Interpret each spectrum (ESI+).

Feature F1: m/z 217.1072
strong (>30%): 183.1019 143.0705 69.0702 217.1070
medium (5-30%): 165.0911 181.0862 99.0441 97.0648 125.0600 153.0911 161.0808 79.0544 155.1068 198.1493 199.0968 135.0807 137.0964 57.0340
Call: Ion formula C10H17O5+; adduct and structure open. It comes off at 129 s.
Assigned peaks: 217.1070 precursor; 199.0968 C10H15O4+ (loss of H2O); 181.0862 C10H13O3+ (loss of 2 H2O); 161.0808 C7H13O4+ (loss of C3H4O); 155.1068 C9H15O2+ (loss of CH2O3); 153.0911 C9H13O2+ (loss of CH2O2 + H2O); 143.0705 C7H11O3+ (loss of C3H6O2); 137.0964 C9H13O+ (loss of CH4O4); 135.0807 C9H11O+ (loss of CH6O4); 125.0600 C7H9O2+ (loss of C3H8O3); 99.0441 C5H7O2+ (loss of C5H10O3); 97.0648 C6H9O+ (loss of C4H8O4); 79.0544 C6H7+ (loss of C4H10O5); 69.0702 C5H9+ (loss of C5H8O5); 57.0340 C3H5O+ (loss of C7H12O4)

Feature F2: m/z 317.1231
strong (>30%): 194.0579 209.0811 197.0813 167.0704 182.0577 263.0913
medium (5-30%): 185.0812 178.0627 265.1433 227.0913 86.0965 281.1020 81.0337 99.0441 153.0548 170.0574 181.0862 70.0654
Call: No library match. No formula scored well. Losses from the precursor: 2 H2O to 281.1020, 3 H2O to 263.0913, C5H8O4 to 185.0812. Fragments with one fitting formula: 167.0704 C9H11O3+, 153.0548 C8H9O3+, 99.0441 C5H7O2+, 86.0965 C5H12N+, 81.0337 C5H5O+, 70.0654 C4H8N+. Commonly read as 86.0965 (leucine or isoleucine immonium), though other structures fit. It comes off at 134 s.

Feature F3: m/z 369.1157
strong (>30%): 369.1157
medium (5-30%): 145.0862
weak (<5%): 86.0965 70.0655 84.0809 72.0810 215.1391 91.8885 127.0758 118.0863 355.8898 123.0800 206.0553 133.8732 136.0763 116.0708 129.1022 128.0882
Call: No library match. Ranked ion formulas (unconfirmed): C13H17N6O7+ (66% of fragment height). Fragments with one fitting formula: 145.0862 C7H13O3+, 136.0763 C8H10NO+, 129.1022 C6H13N2O+, 127.0758 C7H11O2+, 118.0863 C5H12NO2+, 116.0708 C5H10NO2+, 86.0965 C5H12N+, 84.0809 C5H10N+, 72.0810 C4H10N+, 70.0655 C4H8N+. Commonly read as 136.0763 (tyrosine immonium), 86.0965 (leucine or isoleucine immonium), 84.0809 (lysine or pipecolate immonium), though other structures fit. It comes off at 125 s.

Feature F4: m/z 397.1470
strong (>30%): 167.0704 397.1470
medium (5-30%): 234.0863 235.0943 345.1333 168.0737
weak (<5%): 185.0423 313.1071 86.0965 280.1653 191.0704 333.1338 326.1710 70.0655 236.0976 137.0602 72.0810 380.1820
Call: [M+Na]+ of C17H26O9; a weak lead is Dihydrosyringin, COc1cc(CCCO)cc(OC)c1OC1OC(CO)C(O)C(O)C1O or something close to it. It comes off at 130 s.
Assigned peaks: 397.1470 precursor; 235.0943 C11H16NaO4+ (loss of C6H10O5); 234.0863 C11H15NaO4+•; 185.0423 C6H10NaO5+; 167.0704 C9H11O3+
Candidates for C17H26O9 [M+Na]+, with the chance of each: 41% Dihydrosyringin, COc1cc(CCCO)cc(OC)c1OC1OC(CO)C(O)C(O)C1O; 59% none of these

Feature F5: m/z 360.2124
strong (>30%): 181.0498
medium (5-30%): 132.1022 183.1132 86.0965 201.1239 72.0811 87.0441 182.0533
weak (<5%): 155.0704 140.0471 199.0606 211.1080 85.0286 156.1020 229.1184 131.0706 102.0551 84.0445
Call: Likely formula C16H29N3O6 ([M+H]+, ion C16H30N3O6+). It comes off at 127 s.
Assigned peaks: 201.1239 C9H17N2O3+ (loss of C7H13NO3); 183.1132 C9H15N2O2+ (loss of C7H15NO4); 181.0498 C9H9O4+ (loss of C7H21N3O2); 155.0704 C8H11O3+; 132.1022 C6H14NO2+; 87.0441 C4H7O2+; 86.0965 C5H12N+; 72.0811 C4H10N+
Candidates for C16H29N3O6 [M+H]+, with the chance of each: 9% Glu-Val-Leu, CC(C)CC(NC(=O)C(NC(=O)C(N)CCC(=O)O)C(C)C)C(=O)O; 3% Glu-Val-Ile, CCC(C)C(NC(=O)C(NC(=O)C(N)CCC(=O)O)C(C)C)C(=O)O; 88% none of these

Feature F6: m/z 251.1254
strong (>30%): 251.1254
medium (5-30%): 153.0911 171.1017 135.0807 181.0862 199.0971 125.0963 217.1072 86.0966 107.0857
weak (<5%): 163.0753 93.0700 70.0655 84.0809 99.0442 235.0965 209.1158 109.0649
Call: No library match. No formula scored well. Losses from the precursor: C2H2O to 209.1158. Fragments with one fitting formula: 171.1017 C9H15O3+, 153.0911 C9H13O2+, 125.0963 C8H13O+, 109.0649 C7H9O+, 107.0857 C8H11+, 99.0442 C5H7O2+, 93.0700 C7H9+, 86.0966 C5H12N+, 84.0809 C5H10N+, 70.0655 C4H8N+. Commonly read as 86.0966 (leucine or isoleucine immonium), though other structures fit. It comes off at 126 s.

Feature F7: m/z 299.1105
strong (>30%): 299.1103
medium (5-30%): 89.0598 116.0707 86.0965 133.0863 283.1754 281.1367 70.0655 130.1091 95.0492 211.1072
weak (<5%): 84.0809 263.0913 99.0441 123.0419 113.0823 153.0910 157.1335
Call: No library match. Ranked ion formulas (unconfirmed): C10H15N6O5+ (76% of fragment height). Fragments with one fitting formula: 133.0863 C6H13O3+, 116.0707 C5H10NO2+, 113.0823 C4H9N4+, 99.0441 C5H7O2+, 95.0492 C6H7O+, 89.0598 C4H9O2+, 86.0965 C5H12N+, 84.0809 C5H10N+, 70.0655 C4H8N+. Commonly read as 133.0863 (polyethylene glycol unit), 89.0598 (polyethylene glycol unit), 86.0965 (leucine or isoleucine immonium), though other structures fit. It comes off at 129 s.

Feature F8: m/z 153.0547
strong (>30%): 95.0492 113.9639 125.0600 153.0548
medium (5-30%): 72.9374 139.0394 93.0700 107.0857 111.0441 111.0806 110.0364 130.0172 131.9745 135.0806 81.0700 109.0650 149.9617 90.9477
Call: Likely formula C8H8O3 ([M+H]+, ion C8H9O3+). It comes off at 124 s.
Assigned peaks: 153.0548 precursor; 139.0394 C7H7O3+ (loss of CH2); 125.0600 C7H9O2+ (loss of CO); 111.0441 C6H7O2+ (loss of C2H2O); 110.0364 C6H6O2+•; 109.0650 C7H9O+ (loss of CO2); 95.0492 C6H7O+ (loss of C2H2O2); 81.0700 C6H9+ (loss of C2O3)
Candidates for C8H8O3 [M+H]+, with the chance of each: 12% Vanillin, COc1cc(C=O)ccc1O; 12% Ortho-Vanillin, COc1cccc(C=O)c1O; 11% 2-Hydroxy-5-methoxybenzaldehyde, COc1ccc(O)c(C=O)c1; 65% none of these

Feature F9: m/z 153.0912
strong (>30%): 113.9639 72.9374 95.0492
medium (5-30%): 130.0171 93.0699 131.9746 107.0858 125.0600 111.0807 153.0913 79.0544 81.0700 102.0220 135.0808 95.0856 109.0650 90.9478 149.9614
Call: Likely formula C9H12O2 ([M+H]+, ion C9H13O2+). Much of the strong signal is not assigned to this ion. It comes off at 122 s.

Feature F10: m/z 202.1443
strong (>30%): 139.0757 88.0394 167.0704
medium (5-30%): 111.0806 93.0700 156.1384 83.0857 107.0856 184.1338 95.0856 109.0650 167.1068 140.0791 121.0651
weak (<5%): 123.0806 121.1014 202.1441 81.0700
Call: Best ion formula, uncertain: C10H20NO3+. It comes off at 122 s.
Assigned peaks: 202.1441 precursor; 184.1338 C10H18NO2+ (loss of H2O); 167.1068 C10H15O2+ (loss of H2O + NH3); 156.1384 C9H18NO+ (loss of CH2O2); 139.0757 C8H11O2+ (loss of C2H9NO); 123.0806 C8H11O+ (loss of C2H9NO2); 121.1014 C9H13+ (loss of CH7NO3); 121.0651 C8H9O+ (loss of C2H11NO2); 111.0806 C7H11O+ (loss of C3H9NO2); 109.0650 C7H9O+ (loss of C3H11NO2); 107.0856 C8H11+ (loss of C2H9NO3); 95.0856 C7H11+ (loss of C3H9NO3); 93.0700 C7H9+ (loss of C3H11NO3); 88.0394 C3H6NO2+ (loss of C7H14O); 83.0857 C6H11+ (loss of C4H9NO3); 81.0700 C6H9+ (loss of C4H11NO3)

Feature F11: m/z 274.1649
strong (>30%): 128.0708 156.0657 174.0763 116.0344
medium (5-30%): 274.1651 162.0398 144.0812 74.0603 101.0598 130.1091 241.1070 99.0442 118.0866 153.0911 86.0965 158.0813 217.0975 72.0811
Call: Best ion formula, uncertain: C13H24NO5+. It comes off at 124 s.
Assigned peaks: 274.1651 precursor; 174.0763 C7H12NO4+ (loss of C6H12O); 162.0398 C5H8NO5+ (loss of C8H16); 158.0813 C7H12NO3+ (loss of C6H12O2); 156.0657 C7H10NO3+ (loss of C6H14O2); 153.0911 C9H13O2+ (loss of C4H11NO3); 144.0812 C10H10N+ (loss of C3H14O5); 128.0708 C6H10NO2+ (loss of C7H14O3); 118.0866 C5H12NO2+ (loss of C8H12O3); 116.0344 C4H6NO3+ (loss of C9H18O2); 101.0598 C5H9O2+ (loss of C8H15NO3); 99.0442 C5H7O2+ (loss of C8H17NO3); 86.0965 C5H12N+ (loss of C8H12O5); 74.0603 C3H8NO+; 72.0811 C4H10N+

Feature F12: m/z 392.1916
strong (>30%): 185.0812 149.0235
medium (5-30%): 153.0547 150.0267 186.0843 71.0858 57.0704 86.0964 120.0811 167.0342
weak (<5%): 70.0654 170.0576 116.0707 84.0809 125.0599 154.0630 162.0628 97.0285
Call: Best ion formula, uncertain: C17H30NO9+. It comes off at 125 s.
Assigned peaks: 185.0812 C9H13O4+; 167.0342 C8H7O4+; 153.0547 C8H9O3+; 149.0235 C8H5O3+; 71.0858 C5H11+; 57.0704 C4H9+

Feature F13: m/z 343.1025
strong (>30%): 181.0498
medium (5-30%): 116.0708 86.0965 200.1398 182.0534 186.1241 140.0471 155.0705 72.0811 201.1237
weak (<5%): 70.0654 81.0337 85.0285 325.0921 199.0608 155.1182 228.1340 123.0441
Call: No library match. No formula scored well. Losses from the precursor: C6H10O5 to 181.0498. Fragments with one fitting formula: 155.0705 C8H11O3+, 116.0708 C5H10NO2+, 86.0965 C5H12N+, 72.0811 C4H10N+. It comes off at 128 s.

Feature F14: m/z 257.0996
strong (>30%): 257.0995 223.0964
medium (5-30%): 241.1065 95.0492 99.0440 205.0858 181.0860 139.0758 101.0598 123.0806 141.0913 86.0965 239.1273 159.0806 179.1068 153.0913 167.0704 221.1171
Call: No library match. No formula scored well. Fragments with one fitting formula: 141.0913 C8H13O2+, 101.0598 C5H9O2+, 99.0440 C5H7O2+, 95.0492 C6H7O+, 86.0965 C5H12N+. Commonly read as 86.0965 (leucine or isoleucine immonium), though other structures fit. It comes off at 131 s.

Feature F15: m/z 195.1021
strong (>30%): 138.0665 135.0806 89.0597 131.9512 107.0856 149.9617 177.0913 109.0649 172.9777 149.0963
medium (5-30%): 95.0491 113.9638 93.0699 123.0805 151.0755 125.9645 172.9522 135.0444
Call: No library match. No formula scored well. Losses from the precursor: H2O to 177.0913, CH2O2 to 149.0963, C2H4O2 to 135.0806. Fragments with one fitting formula: 151.0755 C9H11O2+, 149.0963 C10H13O+, 138.0665 C6H8N3O+, 135.0806 C9H11O+, 123.0805 C8H11O+, 109.0649 C7H9O+, 107.0856 C8H11+, 95.0491 C6H7O+, 93.0699 C7H9+, 89.0597 C4H9O2+. Commonly read as 89.0597 (polyethylene glycol unit), though other structures fit. It comes off at 124 s.

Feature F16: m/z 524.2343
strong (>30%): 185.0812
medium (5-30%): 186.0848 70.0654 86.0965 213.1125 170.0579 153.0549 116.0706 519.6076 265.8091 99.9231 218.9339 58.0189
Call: Likely formula C22H34O13 ([M+NH4]+, ion C22H38NO13+). Likely class: Organooxygen compounds. A better scan would help confirm this. It comes off at 130 s.
Assigned peaks: 213.1125 C11H17O4+; 185.0812 C9H13O4+; 170.0579 C8H10O4+•; 153.0549 C8H9O3+

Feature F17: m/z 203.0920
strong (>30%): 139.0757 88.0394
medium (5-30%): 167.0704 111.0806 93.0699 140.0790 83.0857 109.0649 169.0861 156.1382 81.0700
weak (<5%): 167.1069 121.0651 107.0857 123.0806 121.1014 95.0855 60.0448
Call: Best ion formula, uncertain: C9H15O5+. It comes off at 121 s.
Assigned peaks: 167.0704 C9H11O3+ (loss of 2 H2O); 139.0757 C8H11O2+ (loss of CH2O2 + H2O); 123.0806 C8H11O+ (loss of CH4O4); 121.0651 C8H9O+ (loss of CH6O4); 111.0806 C7H11O+ (loss of C2H4O4); 109.0649 C7H9O+ (loss of C2H6O4); 107.0857 C8H11+ (loss of CH4O5); 93.0699 C7H9+ (loss of C2H6O5); 83.0857 C6H11+ (loss of C3H4O5); 81.0700 C6H9+ (loss of C3H6O5)

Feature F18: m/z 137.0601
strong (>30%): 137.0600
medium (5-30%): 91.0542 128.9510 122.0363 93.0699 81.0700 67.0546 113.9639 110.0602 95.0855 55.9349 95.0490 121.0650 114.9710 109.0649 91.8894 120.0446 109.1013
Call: Ion formula C8H9O2+; adduct and structure open. It comes off at 130 s.

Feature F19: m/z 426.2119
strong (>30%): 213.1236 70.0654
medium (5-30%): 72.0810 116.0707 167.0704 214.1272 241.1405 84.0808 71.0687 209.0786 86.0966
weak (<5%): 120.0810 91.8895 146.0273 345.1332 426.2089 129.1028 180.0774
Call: Ion formula C21H32NO8+; adduct and structure open. A better scan would help confirm this. It comes off at 132 s.
Assigned peaks: 426.2089 precursor; 167.0704 C9H11O3+

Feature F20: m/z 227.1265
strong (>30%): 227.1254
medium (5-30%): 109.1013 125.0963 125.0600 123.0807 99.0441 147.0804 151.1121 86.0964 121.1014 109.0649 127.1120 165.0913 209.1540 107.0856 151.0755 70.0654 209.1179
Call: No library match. No formula scored well. Fragments with one fitting formula: 165.0913 C10H13O2+, 151.1121 C10H15O+, 151.0755 C9H11O2+, 127.1120 C8H15O+, 125.0963 C8H13O+, 125.0600 C7H9O2+, 123.0807 C8H11O+, 121.1014 C9H13+, 109.1013 C8H13+, 109.0649 C7H9O+, 107.0856 C8H11+, 99.0441 C5H7O2+, 86.0964 C5H12N+, 70.0654 C4H8N+. Commonly read as 86.0964 (leucine or isoleucine immonium), 70.0654 (proline immonium), though other structures fit. It comes off at 121 s.

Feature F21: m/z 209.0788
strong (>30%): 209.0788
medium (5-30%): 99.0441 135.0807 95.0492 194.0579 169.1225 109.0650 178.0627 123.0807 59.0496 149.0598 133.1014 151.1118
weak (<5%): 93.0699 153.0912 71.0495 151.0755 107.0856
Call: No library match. No formula scored well. Fragments with one fitting formula: 153.0912 C9H13O2+, 123.0807 C8H11O+, 109.0650 C7H9O+, 107.0856 C8H11+, 99.0441 C5H7O2+, 95.0492 C6H7O+, 93.0699 C7H9+, 71.0495 C4H7O+, 59.0496 C3H7O+. It comes off at 134 s.

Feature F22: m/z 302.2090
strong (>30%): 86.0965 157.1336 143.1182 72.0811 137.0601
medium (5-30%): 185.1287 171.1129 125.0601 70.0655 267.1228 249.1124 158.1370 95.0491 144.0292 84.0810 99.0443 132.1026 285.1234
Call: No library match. No formula scored well. Fragments with one fitting formula: 171.1129 C8H15N2O2+, 157.1336 C8H17N2O+, 144.0292 C5H6NO4+, 143.1182 C7H15N2O+, 137.0601 C8H9O2+, 132.1026 C6H14NO2+, 125.0601 C7H9O2+, 99.0443 C5H7O2+, 95.0491 C6H7O+, 86.0965 C5H12N+, 84.0810 C5H10N+, 72.0811 C4H10N+, 70.0655 C4H8N+. Commonly read as 86.0965 (leucine or isoleucine immonium), though other structures fit. It comes off at 130 s.

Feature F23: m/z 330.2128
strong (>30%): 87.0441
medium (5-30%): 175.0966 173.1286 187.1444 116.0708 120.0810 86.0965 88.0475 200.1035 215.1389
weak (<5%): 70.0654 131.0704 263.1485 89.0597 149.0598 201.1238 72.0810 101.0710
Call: Best ion formula, uncertain: C14H28N5O4+. The call may need more than this one scan. It comes off at 127 s.
Assigned peaks: 215.1389 C10H19N2O3+ (loss of C4H9N3O); 201.1238 C9H17N2O3+ (loss of C5H11N3O); 200.1035 C8H14N3O3+ (loss of C6H14N2O); 187.1444 C9H19N2O2+ (loss of C5H9N3O2); 175.0966 C8H15O4+ (loss of C6H13N5); 173.1286 C8H17N2O2+ (loss of C6H11N3O2); 149.0598 C9H9O2+ (loss of C5H19N5O2); 131.0704 C6H11O3+ (loss of C8H17N5O); 120.0810 C8H10N+; 116.0708 C5H10NO2+; 87.0441 C4H7O2+; 86.0965 C5H12N+; 72.0810 C4H10N+; 70.0654 C4H8N+

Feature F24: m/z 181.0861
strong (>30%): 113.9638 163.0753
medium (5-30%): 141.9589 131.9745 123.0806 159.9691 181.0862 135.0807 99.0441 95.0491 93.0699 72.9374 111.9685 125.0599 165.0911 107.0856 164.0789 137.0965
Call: Ion formula C10H13O3+; adduct and structure open. Much of the strong signal is not assigned to this ion. It comes off at 132 s.

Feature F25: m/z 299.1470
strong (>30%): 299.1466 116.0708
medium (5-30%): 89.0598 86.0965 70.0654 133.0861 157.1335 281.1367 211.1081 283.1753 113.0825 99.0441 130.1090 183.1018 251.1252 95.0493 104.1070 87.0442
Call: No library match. Ranked ion formulas (unconfirmed): C11H19N6O4+ (95% of fragment height). Losses from the precursor: H2O to 281.1367. Fragments with one fitting formula: 157.1335 C8H17N2O+, 133.0861 C6H13O3+, 116.0708 C5H10NO2+, 113.0825 C4H9N4+, 104.1070 C5H14NO+, 99.0441 C5H7O2+, 95.0493 C6H7O+, 89.0598 C4H9O2+, 87.0442 C4H7O2+, 86.0965 C5H12N+, 70.0654 C4H8N+. Commonly read as 133.0861 (polyethylene glycol unit), 104.1070 (choline), 89.0598 (polyethylene glycol unit), though other structures fit. It comes off at 123 s.
